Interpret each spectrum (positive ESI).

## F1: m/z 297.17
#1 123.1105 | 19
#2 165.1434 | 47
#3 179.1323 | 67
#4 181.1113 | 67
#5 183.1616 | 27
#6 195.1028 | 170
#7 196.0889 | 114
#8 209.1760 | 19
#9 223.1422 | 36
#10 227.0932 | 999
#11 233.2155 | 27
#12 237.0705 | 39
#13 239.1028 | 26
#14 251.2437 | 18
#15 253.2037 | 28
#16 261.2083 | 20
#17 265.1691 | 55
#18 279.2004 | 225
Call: No confident match or formula. tR 239 s.

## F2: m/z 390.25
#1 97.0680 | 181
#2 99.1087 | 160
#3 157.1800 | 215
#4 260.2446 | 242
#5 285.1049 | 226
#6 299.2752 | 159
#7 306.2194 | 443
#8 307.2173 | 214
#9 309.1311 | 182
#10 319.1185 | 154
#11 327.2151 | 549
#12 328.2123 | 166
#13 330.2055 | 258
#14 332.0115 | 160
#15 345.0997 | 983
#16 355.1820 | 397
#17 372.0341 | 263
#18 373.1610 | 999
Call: Unknown. tR 26 s.

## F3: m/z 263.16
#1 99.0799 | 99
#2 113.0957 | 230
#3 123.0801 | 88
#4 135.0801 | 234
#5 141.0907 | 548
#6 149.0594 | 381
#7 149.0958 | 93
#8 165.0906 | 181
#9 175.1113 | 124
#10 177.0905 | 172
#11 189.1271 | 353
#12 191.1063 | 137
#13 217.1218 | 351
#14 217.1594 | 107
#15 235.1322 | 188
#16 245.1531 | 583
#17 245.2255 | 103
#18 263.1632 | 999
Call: Low-mass fragments fit 141.0907 C8H13O2+. tR 517 s.

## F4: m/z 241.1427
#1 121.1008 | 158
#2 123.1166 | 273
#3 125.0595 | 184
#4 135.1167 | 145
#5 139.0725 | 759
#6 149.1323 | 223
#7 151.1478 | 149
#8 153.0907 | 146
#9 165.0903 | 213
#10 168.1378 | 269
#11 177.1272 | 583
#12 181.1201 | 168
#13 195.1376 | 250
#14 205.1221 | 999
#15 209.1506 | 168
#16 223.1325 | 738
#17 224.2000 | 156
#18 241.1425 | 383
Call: Low-mass fragments fit 149.1323 C11H17+, 125.0595 C7H9O2+, 123.1166 C9H15+. tR 279 s.

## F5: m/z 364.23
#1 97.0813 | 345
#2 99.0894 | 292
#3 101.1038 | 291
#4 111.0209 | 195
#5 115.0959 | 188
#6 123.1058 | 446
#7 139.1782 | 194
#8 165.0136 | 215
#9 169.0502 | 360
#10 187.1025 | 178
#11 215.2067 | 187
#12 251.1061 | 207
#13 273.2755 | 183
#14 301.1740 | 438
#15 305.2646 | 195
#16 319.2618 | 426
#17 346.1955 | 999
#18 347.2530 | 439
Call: No confident match or formula. tR 25 s.

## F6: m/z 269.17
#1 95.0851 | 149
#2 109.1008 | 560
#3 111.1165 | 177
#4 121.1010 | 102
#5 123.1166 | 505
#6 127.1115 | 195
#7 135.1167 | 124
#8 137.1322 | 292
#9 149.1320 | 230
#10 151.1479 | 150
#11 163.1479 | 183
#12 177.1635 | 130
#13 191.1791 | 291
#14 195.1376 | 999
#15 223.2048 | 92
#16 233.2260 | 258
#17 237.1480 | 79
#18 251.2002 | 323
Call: Low-mass fragments fit 135.1167 C10H15+, 121.1010 C9H13+. tR 447 s.

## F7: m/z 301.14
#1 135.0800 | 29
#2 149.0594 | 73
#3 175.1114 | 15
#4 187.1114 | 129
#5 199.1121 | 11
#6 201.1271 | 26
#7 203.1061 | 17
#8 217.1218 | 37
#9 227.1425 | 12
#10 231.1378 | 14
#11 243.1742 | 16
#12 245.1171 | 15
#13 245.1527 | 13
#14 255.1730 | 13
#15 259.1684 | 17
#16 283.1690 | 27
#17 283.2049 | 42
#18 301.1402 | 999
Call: No confident match or formula. tR 680 s.

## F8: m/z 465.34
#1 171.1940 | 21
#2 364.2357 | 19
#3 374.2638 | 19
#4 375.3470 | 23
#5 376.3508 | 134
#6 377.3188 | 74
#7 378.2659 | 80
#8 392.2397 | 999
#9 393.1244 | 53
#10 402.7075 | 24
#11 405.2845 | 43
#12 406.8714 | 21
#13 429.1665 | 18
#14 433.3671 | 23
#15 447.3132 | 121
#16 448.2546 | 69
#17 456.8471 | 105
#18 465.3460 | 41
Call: Unassigned. tR 248 s.

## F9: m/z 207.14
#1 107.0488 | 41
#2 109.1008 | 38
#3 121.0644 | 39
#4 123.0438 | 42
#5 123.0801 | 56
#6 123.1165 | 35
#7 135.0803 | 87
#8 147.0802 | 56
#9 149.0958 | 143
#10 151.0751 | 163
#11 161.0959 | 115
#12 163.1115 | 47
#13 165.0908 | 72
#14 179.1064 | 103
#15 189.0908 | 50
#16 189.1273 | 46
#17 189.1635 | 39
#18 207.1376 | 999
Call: Unknown. tR 473 s.

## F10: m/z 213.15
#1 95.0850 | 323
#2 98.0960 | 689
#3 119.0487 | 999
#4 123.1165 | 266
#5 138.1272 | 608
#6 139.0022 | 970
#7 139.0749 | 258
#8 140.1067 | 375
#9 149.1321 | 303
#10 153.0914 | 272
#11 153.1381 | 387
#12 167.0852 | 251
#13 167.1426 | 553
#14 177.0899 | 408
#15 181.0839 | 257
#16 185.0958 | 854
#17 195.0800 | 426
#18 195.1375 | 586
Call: Low-mass fragments fit 153.0914 C9H13O2+, 149.1321 C11H17+, 138.1272 C9H16N+. tR 227 s.

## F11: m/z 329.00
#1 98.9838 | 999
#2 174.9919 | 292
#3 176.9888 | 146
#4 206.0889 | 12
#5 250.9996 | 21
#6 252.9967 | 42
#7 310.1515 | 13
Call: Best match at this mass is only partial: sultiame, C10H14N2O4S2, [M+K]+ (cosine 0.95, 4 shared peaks). tR 487 s.

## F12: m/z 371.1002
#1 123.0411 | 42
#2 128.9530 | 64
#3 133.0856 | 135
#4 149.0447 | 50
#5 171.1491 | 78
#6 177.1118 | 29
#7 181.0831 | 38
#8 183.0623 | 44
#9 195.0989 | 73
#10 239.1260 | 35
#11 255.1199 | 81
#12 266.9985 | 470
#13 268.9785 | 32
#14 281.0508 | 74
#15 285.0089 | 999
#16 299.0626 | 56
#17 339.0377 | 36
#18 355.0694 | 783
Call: Reads as siloxane background ion. This scan alone may not settle the call. Estimated probability 0.93. tR 242 s.

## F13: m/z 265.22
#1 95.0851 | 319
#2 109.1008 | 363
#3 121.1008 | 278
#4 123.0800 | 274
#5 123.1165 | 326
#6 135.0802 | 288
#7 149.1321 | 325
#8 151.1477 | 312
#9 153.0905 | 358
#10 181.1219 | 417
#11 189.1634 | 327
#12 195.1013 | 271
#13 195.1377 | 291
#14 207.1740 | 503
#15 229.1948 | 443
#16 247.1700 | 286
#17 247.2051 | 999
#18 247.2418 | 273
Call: Unknown. tR 682 s.

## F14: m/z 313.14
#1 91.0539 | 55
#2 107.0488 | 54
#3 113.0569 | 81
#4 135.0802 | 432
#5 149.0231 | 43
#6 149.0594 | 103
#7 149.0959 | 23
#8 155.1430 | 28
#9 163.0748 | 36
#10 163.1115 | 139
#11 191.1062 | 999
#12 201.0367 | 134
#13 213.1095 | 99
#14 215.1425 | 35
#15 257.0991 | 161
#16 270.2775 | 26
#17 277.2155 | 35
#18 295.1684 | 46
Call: Low-mass fragments fit 163.1115 C11H15O+, 135.0802 C9H11O+, 91.0539 C7H7+. tR 597 s.

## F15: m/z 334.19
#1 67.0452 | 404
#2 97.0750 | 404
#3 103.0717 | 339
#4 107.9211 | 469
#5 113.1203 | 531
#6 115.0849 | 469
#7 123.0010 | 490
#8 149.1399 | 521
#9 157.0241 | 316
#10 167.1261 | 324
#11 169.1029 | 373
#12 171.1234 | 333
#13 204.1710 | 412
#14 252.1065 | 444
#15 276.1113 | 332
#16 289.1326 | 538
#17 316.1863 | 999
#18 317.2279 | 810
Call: Low-mass fragments fit 149.1399 C5H17N4O+, 97.0750 C5H9N2+. tR 15 s.

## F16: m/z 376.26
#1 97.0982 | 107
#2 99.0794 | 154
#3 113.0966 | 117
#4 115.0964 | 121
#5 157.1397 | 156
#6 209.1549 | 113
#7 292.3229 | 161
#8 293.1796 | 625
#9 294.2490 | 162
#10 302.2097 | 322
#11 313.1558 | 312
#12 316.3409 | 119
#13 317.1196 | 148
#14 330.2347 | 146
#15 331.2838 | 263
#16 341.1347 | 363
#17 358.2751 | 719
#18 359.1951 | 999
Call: Low-mass fragments fit 113.0966 C7H13O+. tR 31 s.

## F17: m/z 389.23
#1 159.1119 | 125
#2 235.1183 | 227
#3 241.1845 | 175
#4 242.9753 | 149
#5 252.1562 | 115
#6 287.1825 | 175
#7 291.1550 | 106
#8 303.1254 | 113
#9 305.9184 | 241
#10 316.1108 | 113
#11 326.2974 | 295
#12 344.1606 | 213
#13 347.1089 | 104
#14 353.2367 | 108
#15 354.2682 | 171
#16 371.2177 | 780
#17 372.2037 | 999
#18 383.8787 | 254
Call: No confident match or formula. tR 49 s.

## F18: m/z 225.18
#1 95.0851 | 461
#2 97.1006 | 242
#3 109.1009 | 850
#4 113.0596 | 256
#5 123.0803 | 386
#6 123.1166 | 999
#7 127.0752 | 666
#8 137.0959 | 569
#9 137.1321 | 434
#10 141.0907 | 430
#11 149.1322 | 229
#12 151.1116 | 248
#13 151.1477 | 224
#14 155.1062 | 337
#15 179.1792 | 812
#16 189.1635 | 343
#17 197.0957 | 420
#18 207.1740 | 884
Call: Unknown. tR 659 s.

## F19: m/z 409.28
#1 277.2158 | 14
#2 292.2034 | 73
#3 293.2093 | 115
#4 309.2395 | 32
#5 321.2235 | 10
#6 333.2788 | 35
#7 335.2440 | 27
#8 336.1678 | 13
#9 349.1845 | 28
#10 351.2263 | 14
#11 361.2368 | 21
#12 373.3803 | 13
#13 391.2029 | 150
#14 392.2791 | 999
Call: Unassigned. tR 405 s.

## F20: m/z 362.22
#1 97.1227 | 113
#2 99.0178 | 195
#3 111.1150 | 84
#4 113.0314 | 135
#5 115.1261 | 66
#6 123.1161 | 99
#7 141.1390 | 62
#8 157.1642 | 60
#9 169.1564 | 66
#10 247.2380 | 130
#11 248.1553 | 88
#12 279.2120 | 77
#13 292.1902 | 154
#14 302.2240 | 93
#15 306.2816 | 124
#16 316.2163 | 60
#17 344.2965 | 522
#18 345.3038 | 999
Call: Low-mass fragments fit 141.1390 C8H17N2+, 123.1161 C9H15+, 99.0178 C3H3N2O2+. tR 447 s.

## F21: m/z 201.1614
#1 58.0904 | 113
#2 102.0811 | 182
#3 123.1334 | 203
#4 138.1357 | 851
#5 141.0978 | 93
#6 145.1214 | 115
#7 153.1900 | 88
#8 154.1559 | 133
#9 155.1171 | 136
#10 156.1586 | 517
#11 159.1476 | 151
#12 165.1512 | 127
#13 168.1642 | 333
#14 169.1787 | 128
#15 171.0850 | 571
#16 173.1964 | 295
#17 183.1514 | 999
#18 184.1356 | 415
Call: No annotation. tR 208 s.

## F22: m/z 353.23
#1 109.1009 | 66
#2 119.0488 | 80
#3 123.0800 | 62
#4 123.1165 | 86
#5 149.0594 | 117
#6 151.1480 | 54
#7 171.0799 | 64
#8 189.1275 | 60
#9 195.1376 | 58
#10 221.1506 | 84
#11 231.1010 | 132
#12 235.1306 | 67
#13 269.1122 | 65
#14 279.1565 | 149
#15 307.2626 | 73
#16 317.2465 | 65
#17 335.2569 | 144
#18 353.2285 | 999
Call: Low-mass fragments fit 151.1480 C11H19+, 123.1165 C9H15+, 109.1009 C8H13+. tR 427 s.

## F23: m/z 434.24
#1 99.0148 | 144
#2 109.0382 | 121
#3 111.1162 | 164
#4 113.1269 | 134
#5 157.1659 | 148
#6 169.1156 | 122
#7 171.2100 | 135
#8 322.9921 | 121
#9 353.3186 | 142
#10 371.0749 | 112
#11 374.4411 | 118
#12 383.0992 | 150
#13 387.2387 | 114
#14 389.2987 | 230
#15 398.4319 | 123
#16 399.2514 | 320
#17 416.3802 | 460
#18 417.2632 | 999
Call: Low-mass fragments fit 171.2100 C12H27+, 111.1162 C8H15+. tR 100 s.

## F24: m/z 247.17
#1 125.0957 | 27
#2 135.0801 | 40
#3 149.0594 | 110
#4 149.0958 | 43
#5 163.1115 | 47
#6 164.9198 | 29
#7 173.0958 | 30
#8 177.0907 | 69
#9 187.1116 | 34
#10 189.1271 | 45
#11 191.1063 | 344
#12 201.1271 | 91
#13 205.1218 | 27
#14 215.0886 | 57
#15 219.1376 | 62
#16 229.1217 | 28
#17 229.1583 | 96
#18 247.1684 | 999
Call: Low-mass fragments fit 163.1115 C11H15O+, 149.0958 C10H13O+, 135.0801 C9H11O+. tR 227 s.

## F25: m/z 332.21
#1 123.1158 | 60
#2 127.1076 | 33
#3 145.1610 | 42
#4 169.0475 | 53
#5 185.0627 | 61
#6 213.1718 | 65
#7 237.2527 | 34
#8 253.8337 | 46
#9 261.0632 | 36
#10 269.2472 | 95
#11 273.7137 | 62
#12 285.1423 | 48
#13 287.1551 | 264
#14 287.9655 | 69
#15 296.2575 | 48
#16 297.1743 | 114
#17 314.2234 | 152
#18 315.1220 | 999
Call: Low-mass fragments fit 123.1158 C9H15+. tR 63 s.

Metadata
Species: Homo sapiens
Acquired on: LTQ Orbitrap Velos
Run details: material: primary human microvascular endothelial cells; extract: MPLEx chloroform phase (lipids); method: lipidomics, positive mode, HSS T3 column, LTQ Orbitrap Velos; treatment: mock infection; time: 24 h
Data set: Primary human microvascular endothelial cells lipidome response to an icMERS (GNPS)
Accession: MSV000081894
